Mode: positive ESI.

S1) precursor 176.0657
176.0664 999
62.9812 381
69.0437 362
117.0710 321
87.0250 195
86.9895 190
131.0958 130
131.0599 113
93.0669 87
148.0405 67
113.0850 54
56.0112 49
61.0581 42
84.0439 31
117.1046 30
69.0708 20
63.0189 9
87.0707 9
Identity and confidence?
Unassigned.

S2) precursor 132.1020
86.0963 999 <C5H12N+>
44.0500 984 <C2H6N+>
43.0547 586 <C3H7+>
69.0698 167 <C5H9+>
41.0389 154 <C3H5+>
57.0574 27
42.0347 26
56.0497 21
45.0340 17
58.0649 17
104.0493 17
74.0596 12
Identity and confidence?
Tentatively Isoleucine, CCC(C)C(N)C(=O)O or a related isomer (C6H13NO2, [M+H]+). Estimated probability 0.66.
Candidates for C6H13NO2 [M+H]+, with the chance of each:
  66% Isoleucine, CCC(C)C(N)C(=O)O
  16% Leucine, CC(C)CC(N)C(=O)O
  18% other

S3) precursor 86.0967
44.0500 999 <C2H6N+>
43.0546 847 <C3H7+>
41.0389 745 <C3H5+>
57.0573 216
56.0495 153 <C3H6N+>
42.0340 37
69.0696 35
86.0962 28 <C5H12N+ (precursor)>
70.0650 25
58.0651 21
71.0729 15
Annotation?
Ion C5H12N+, likely [M+H]+ of C5H11N; structure open. Estimated probability 0.88.
Candidates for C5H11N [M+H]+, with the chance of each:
  5% 1-propylaziridine, CCCN1CC1
  5% 3-methylbutan-1-imine, CC(C)CC=N
  4% pentan-2-imine, CCCC(C)=N
  86% other

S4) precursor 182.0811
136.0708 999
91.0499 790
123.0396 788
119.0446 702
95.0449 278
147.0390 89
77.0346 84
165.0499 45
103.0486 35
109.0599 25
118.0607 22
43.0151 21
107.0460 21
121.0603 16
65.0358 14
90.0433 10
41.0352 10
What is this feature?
Ion formula C9H12NO3+; adduct and structure open. Much of the strong signal is not assigned to this ion.

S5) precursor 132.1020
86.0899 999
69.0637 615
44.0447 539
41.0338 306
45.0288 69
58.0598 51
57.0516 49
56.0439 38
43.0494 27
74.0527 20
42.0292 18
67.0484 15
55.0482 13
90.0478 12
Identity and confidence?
Ion formula C6H14NO2+; adduct and structure open. Much of the strong signal is not assigned to this ion.

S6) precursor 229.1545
229.1536 999 <C11H21N2O3+ (precursor)>
142.0858 416 <C7H12NO2+>
70.0649 325 <C4H8N+ pyrrolinium (proline/pyrrolidine immonium)>
60.0809 114 <C3H10N+ protonated trimethylamine>
124.0753 71 <C7H10NO+>
58.0653 66 <C3H8N+>
114.0540 37 <C5H8NO2+>
59.0728 21
170.0800 18 <C8H12NO3+>
116.0699 14
114.0911 14
96.0808 12
126.0891 12
98.0592 6
72.0812 6
68.0483 6
Annotation?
[M]+ of C11H21N2O3, probably Tmap, CC(C(=O)N1CCCC1C(=O)[O-])[N+](C)(C)C. Estimated probability 0.70.
Candidates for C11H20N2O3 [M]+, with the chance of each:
  70% Tmap, CC(C(=O)N1CCCC1C(=O)[O-])[N+](C)(C)C
  30% other

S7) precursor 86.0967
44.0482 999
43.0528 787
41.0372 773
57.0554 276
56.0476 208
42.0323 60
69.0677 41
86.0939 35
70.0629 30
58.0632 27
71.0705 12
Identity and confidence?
Best ion formula, uncertain: C5H12N+. This spectrum alone may not be enough to confirm it.

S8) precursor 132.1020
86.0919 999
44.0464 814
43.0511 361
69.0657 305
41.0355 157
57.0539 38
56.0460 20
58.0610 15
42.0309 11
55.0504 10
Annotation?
Ion formula C6H14NO2+; adduct and structure open. Much of the strong signal is not assigned to this ion.

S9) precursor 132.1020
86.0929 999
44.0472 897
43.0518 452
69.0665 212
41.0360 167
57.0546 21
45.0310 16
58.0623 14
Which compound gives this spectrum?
Ion formula C6H14NO2+; adduct and structure open. Much of the strong signal is not assigned to this ion.

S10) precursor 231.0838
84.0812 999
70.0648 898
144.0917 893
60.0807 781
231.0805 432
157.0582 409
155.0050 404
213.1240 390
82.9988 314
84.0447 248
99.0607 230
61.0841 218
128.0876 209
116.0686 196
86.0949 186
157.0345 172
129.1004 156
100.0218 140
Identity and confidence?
Low-mass fragments fit 84.0812 C5H10N+, 84.0447 C4H6NO+, 70.0648 C4H8N+, 60.0807 C3H10N+. Often a marker: 84.0812 (lysine or pipecolate immonium), 84.0447 (glutamate or glutamine fragment), 70.0648 (proline immonium); isomers are possible.

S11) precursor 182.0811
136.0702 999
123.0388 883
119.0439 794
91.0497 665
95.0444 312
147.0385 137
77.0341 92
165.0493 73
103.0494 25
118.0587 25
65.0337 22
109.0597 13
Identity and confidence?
Ion formula C9H12NO3+; adduct and structure open. Much of the strong signal is not assigned to this ion.

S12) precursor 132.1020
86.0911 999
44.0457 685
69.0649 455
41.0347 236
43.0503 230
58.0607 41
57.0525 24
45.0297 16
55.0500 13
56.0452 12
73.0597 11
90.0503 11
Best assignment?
Ion formula C6H14NO2+; adduct and structure open. Much of the strong signal is not assigned to this ion.

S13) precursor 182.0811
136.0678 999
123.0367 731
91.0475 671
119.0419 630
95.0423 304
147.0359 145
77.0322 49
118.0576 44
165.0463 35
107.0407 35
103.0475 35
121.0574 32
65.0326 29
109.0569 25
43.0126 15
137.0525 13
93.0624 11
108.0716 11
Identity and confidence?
Ion formula C9H12NO3+; adduct and structure open. Much of the strong signal is not assigned to this ion.

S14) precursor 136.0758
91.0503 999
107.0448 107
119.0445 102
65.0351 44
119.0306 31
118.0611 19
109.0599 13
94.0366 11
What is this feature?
Best ion formula, uncertain: C8H10NO+. This spectrum alone may not be enough to confirm it. Much of the strong signal is not assigned to this ion.

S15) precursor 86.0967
44.0501 999 <C2H6N+>
43.0548 912 <C3H7+>
41.0391 773 <C3H5+>
57.0574 190
56.0497 124 <C3H6N+>
42.0343 41 <C2H4N+>
69.0698 26
86.0964 25 <C5H12N+ (precursor)>
58.0654 20
70.0651 16
71.0727 13
Which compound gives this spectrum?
Ion C5H12N+, likely [M+H]+ of C5H11N; structure open. Estimated probability 0.88.
Candidates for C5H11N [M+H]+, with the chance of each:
  5% 1-propylaziridine, CCCN1CC1
  5% 3-methylbutan-1-imine, CC(C)CC=N
  4% pentan-2-imine, CCCC(C)=N
  86% other

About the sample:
Source: Homo sapiens
MS platform: 6545 Q-TOF LC/MS
Study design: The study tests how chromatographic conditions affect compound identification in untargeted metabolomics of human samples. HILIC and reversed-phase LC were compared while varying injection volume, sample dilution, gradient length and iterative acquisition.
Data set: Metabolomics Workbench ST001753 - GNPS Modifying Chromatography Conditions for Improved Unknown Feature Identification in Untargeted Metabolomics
Keywords: GNPS
Accession: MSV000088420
